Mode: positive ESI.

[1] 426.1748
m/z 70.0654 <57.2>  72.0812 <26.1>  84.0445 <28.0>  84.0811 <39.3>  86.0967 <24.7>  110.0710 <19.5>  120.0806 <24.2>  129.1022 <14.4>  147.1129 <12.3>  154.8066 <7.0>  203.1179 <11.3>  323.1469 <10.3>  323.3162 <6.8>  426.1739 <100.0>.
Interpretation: Ion C19H25N5NaO5+, likely [M+Na]+ of C19H25N5O5; structure open. This scan alone may not settle the call. (p = 0.87). Eluted at 118 s.
Candidates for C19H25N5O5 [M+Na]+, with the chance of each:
CC(N)C(=O)NC(C)C(=O)NC(Cc1c[nH]c2ccccc12)C(=O)NCC(=O)O (in silico) 17%
other 83%
Assigned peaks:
m/z 426.1739 C19H25N5NaO5+ precursor
m/z 323.1469 C16H20N4NaO2+
m/z 203.1179 C12H15N2O+
m/z 147.1129 C6H15N2O2+
m/z 129.1022 C6H13N2O+
m/z 120.0806 C8H10N+
m/z 110.0710 C5H8N3+
m/z 86.0967 C5H12N+
m/z 84.0811 C5H10N+
m/z 84.0445 C4H6NO+
m/z 72.0812 C4H10N+
m/z 70.0654 C4H8N+

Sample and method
Sample origin: Mus musculus
Acquired on: Q Exactive
Extract: methanol-water (1:1)
Method: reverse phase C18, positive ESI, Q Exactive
Material: ileum
Project: ABX 3D Mouse Plates 1-16
Tags: 3DMouse
